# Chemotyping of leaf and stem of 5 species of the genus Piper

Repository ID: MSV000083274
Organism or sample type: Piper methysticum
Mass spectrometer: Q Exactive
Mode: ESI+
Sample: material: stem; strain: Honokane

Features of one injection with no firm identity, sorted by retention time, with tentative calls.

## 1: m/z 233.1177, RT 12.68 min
187.1121[100] C13H15O+ (loss of CH2O2); 117.0703[84] C9H9+; 233.1172[42] C14H17O3+ (precursor); 91.0549[29] C7H7+; 155.0857[24] C12H11+ (loss of C2H6O3); 151.0951[23];
215.1071[20] C14H15O2+ (loss of H2O); 83.0498[16] C5H7O+; 105.0704[16] C8H9+; 150.0916[15]; 106.0737[15]; 82.0658[14];
134.0684[14]; 183.0810[11] C13H11O+ (loss of CH6O2); 129.0703[9] C10H9+; 133.0651[9] C9H9O+; 159.0806[9] C11H11O+ (loss of C3H6O2); 84.0532[8];
83.0690[7]; 100.0762[6]; 201.0916[4] C13H13O2+ (loss of CH4O); 157.1015[4]
Best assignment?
Tentatively Dihydrokavain, COC1=CC(=O)OC(CCc2ccccc2)C1 (C14H16O3, [M+H]+).
Candidates for C14H16O3 [M+H]+, with the chance of each: Dihydrokavain, COC1=CC(=O)OC(CCc2ccccc2)C1: 63% | 3-methoxy-2-(3-phenylpropyl)-2H-furan-5-one, COC1=CC(=O)OC1CCCc1ccccc1: 3% | COC1=CC(=O)C(Cc2ccccc2)C(O)C1 (in silico): 3% | other: 31%

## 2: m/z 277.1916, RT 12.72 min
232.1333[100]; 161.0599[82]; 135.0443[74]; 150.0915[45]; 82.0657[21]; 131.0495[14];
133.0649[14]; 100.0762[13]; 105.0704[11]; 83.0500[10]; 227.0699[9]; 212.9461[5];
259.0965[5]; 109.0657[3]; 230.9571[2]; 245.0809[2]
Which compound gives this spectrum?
Precursor loses C2H7N to 232.1333. Formula candidates: C16H25N2O2+ (74% of fragment height). Top candidate: [M+H]+ of C16H24N2O2. Under C16H25N2O2+: fragment formulas: 232.1333 C14H18NO2+, 161.0599 C10H9O2+, 150.0915 C9H12NO+, 135.0443 C8H7O2+, 133.0649 C9H9O+, 131.0495 C9H7O+, 105.0704 C8H9+, 100.0762 C5H10NO+, 83.0500 C5H7O+, 82.0657 C5H8N+.

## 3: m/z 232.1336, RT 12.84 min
150.0915[100] C9H12NO+ (loss of C5H6O); 105.0703[71] C8H9+; 83.0498[68] C5H7O+; 82.0658[63] C5H8N+; 133.0650[59] C9H9O+ (loss of C5H9NO); 100.0762[25] C5H10NO+;
232.1332[20] C14H18NO2+ (precursor); 116.0579[12]; 186.0995[11]; 115.0546[7] C9H7+; 154.0734[6]; 182.0682[6];
156.0891[4]; 91.0547[4] C7H7+; 214.0958[4]; 148.0762[3]; 162.0913[3]; 200.0793[3];
55.0550[3]; 172.0839[2]
What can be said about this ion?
C14H18NO2+; most likely C14H17NO2 as [M+H]+. No structure assigned.

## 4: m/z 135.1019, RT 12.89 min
73.0655[100] C4H9O+ (loss of C2H6O2); 59.0499[15] C3H7O+ (loss of C3H8O2); 89.0603[14] C4H9O2+ (loss of C2H6O); 71.0298[10]; 107.0858[6]; 62.9824[4]
What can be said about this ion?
Tentatively 2-(2-Ethoxyethoxy)ethanol, CCOCCOCCO or a related isomer (C6H14O3, [M+H]+).
Candidates for C6H14O3 [M+H]+, with the chance of each: 2-(2-Ethoxyethoxy)ethanol, CCOCCOCCO: 47% | other: 53%

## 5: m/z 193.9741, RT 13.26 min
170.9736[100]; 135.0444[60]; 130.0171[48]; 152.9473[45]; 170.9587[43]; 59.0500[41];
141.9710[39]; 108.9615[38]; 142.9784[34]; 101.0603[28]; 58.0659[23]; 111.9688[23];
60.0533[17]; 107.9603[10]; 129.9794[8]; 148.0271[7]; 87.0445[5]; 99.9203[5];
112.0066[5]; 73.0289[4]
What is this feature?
No annotation.

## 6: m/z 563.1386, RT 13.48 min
563.1378[100] C24H28NaO14+ (precursor); 315.0842[81] C15H16NaO6+; 519.1475[26] C23H28NaO12+ (loss of CO2); 477.1375[6] C21H26NaO11+ (loss of C3H2O3); 314.0751[3]
What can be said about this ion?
C24H28NaO14+; most likely C24H28O14 as [M+Na]+. No structure assigned.

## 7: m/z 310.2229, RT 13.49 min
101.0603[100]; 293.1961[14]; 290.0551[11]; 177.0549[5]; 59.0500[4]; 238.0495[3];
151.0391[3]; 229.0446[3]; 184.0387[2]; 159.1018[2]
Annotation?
Precursor loses NH3 to 293.1961. Formula candidates: C14H32NO6+ (44% of fragment height). Top candidate: [M+NH4]+ of C14H28O6. Under C14H32NO6+: assigned ions: 293.1961 C14H29O6+, 101.0603 C5H9O2+, 59.0500 C3H7O+.

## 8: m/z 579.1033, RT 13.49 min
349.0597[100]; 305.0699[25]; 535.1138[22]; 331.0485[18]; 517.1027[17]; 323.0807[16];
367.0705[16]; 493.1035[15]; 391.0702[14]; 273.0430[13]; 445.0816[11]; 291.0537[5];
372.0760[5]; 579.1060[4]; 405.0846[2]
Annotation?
Precursor loses CO2 to 535.1138, C3H2O3 to 493.1035.

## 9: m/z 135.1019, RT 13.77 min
73.0655[100] C4H9O+ (loss of C2H6O2); 89.0603[16] C4H9O2+ (loss of C2H6O); 59.0500[15] C3H7O+ (loss of C3H8O2); 62.9826[6]; 71.0299[6]; 107.0861[4]
Identity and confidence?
Tentatively 2-(2-Ethoxyethoxy)ethanol, CCOCCOCCO or a related isomer (C6H14O3, [M+H]+). Class: Organooxygen compounds.
Candidates for C6H14O3 [M+H]+, with the chance of each: 2-(2-Ethoxyethoxy)ethanol, CCOCCOCCO: 47% | other: 53%

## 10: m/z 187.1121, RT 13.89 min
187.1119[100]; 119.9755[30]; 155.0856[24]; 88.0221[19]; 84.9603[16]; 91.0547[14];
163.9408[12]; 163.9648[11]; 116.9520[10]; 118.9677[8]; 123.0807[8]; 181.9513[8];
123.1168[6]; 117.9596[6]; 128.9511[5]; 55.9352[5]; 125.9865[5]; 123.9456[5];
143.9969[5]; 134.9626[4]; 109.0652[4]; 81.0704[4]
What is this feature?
The ion is C13H15O+. Possibly formed in the source.

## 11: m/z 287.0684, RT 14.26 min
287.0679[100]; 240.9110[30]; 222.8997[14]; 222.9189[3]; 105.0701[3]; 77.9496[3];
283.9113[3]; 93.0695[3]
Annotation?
The ion is C14H16KO4+. This ion alone may not settle the call.

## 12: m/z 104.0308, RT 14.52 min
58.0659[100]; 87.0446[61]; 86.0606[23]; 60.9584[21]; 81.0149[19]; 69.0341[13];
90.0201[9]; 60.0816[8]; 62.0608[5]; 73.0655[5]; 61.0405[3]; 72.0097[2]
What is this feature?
Unassigned.

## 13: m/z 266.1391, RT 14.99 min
249.1123[100] C14H17O4+ (loss of NH3); 185.0963[31] C13H13O+ (loss of CH7NO3); 231.1018[25] C14H15O3+ (loss of H2O + NH3); 105.0704[23] C8H9+; 213.0912[20] C14H13O2+ (loss of 2 H2O + NH3); 115.0394[14] C5H7O3+;
91.0548[13] C7H7+; 115.0545[10] C9H7+; 181.0649[9] C13H9O+ (loss of CH11NO3); 117.0702[7] C9H9+; 153.0700[7] C12H9+; 199.0756[6] C13H11O2+ (loss of CH9NO2);
155.0855[5] C12H11+; 133.0651[5] C9H9O+; 129.0702[4] C10H9+; 113.0238[3]; 171.0805[3]
Which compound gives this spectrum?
Tentatively COC1=CC(=O)OC(CCc2ccccc2)C1O or a related isomer (C14H16O4, [M+NH4]+). Class: Kavalactones.
Candidates for C14H16O4 [M+NH4]+, with the chance of each: COC1=CC(=O)OC(CCc2ccccc2)C1O: 35% | methyl 5-oxo-2-(2-phenylethyl)oxolane-3-carboxylate, COC(=O)C1CC(=O)OC1CCc1ccccc1: 5% | 2-(1-hydroxy-3-phenylpropyl)-3-methoxy-2H-furan-5-one, COC1=CC(=O)OC1C(O)CCc1ccccc1: 5% | 4-methoxy-6-(2-phenylethyl)oxane-2,3-dione, COC1CC(CCc2ccccc2)OC(=O)C1=O: 4% | other: 51%

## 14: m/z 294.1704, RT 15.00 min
249.1121[100] C14H17O4+ (loss of C2H7N); 157.0497[86] C7H9O4+; 203.0915[26]; 185.0963[17] C13H13O+; 231.1022[15] C14H15O3+ (loss of C2H9NO); 253.0833[15];
105.0703[14] C8H9+; 213.0913[12] C14H13O2+ (loss of C2H11NO2); 101.0603[8] C5H9O2+; 115.0394[8] C5H7O3+; 91.0547[7] C7H7+; 277.1038[7];
115.0546[6] C9H7+; 161.0599[5] C10H9O2+; 87.0446[4] C4H7O2+; 133.0649[4]; 115.0756[4]; 181.0650[3];
117.0703[2]; 294.1711[2] C16H24NO4+ (precursor); 135.0443[2]; 155.0855[2]
Best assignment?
Tentative composition C16H24NO4+.

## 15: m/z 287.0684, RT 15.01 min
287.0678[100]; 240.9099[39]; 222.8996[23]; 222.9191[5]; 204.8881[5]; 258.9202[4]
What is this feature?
The ion is C14H16KO4+. This ion alone may not settle the call.

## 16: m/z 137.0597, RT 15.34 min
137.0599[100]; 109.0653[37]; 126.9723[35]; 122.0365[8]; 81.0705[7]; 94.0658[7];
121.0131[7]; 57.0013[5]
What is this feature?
Tentative composition C8H9O2+.

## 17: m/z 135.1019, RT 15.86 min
73.0655[100] C4H9O+ (loss of C2H6O2); 59.0500[19] C3H7O+ (loss of C3H8O2); 89.0603[15] C4H9O2+ (loss of C2H6O); 107.0857[10]; 62.9824[5]; 71.0298[4]
Which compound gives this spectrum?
Tentatively 2-(2-Ethoxyethoxy)ethanol, CCOCCOCCO or a related isomer (C6H14O3, [M+H]+).
Candidates for C6H14O3 [M+H]+, with the chance of each: 2-(2-Ethoxyethoxy)ethanol, CCOCCOCCO: 47% | other: 53%

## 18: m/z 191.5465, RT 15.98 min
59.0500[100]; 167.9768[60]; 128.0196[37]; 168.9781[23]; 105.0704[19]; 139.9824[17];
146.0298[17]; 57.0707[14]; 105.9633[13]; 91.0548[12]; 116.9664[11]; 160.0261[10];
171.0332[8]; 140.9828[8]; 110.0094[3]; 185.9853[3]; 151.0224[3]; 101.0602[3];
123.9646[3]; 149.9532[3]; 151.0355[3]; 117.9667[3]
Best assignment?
No annotation.

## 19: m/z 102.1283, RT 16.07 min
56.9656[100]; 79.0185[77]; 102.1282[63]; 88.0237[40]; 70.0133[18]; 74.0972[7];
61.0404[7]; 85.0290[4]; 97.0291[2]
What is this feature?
Tentative composition C6H16N+. The call may need more than this one scan. Some main peaks are unassigned, so the spectrum may be mixed.

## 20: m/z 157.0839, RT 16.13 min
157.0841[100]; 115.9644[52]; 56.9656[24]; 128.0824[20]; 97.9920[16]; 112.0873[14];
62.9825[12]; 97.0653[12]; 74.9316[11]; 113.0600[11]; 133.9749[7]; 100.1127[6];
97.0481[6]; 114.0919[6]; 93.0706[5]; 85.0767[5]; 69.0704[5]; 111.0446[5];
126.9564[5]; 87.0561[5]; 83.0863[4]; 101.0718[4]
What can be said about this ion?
By mass alone: 128.0824 C5H10N3O+, 113.0600 C6H9O2+, 112.0873 C5H10N3+, 111.0446 C6H7O2+.

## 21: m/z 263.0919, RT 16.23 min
161.0598[100] C10H9O2+; 135.0442[88] C8H7O2+; 121.0651[48] C8H9O+; 147.0806[27] C10H11O+; 245.0809[20] C14H13O4+ (loss of H2O); 131.0493[12] C9H7O+;
263.0922[12] C14H15O5+ (precursor); 201.0548[9] C12H9O3+ (loss of C2H6O2); 189.0543[7] C11H9O3+ (loss of C3H6O2); 227.0701[6] C14H11O3+ (loss of 2 H2O); 217.1220[4]; 185.0599[4];
217.0859[3]; 171.0800[3]; 175.0754[3]; 101.0602[2]; 199.0754[2]
What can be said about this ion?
Tentatively O=C1C=C(O)CC(CCc2ccc3c(c2)OCO3)O1 (C14H14O5, [M+H]+).
Candidates for C14H14O5 [M+H]+, with the chance of each: O=C1C=C(O)CC(CCc2ccc3c(c2)OCO3)O1: 58% | 4-acetyl-5-(1,3-benzodioxol-5-ylmethyl)oxolan-2-one, CC(=O)C1CC(=O)OC1Cc1ccc2c(c1)OCO2: 11% | other: 31%

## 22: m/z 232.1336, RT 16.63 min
82.0658[100] C5H8N+; 116.0580[16]; 186.0996[13]; 105.0703[11] C8H9+; 150.0916[9] C9H12NO+ (loss of C5H6O); 115.0547[9] C9H7+;
232.1337[8] C14H18NO2+ (precursor); 133.0650[7] C9H9O+ (loss of C5H9NO); 182.0685[6]; 154.0735[6]; 214.1230[6] C14H16NO+ (loss of H2O); 200.0790[5];
156.0888[5]; 214.0946[5]; 83.0496[4] C5H7O+; 100.0762[4]; 130.0736[3]; 149.9533[3];
167.9630[2]; 172.0846[2]; 105.9634[2]
What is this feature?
C14H18NO2+; most likely C14H17NO2 as [M+H]+. No structure assigned.
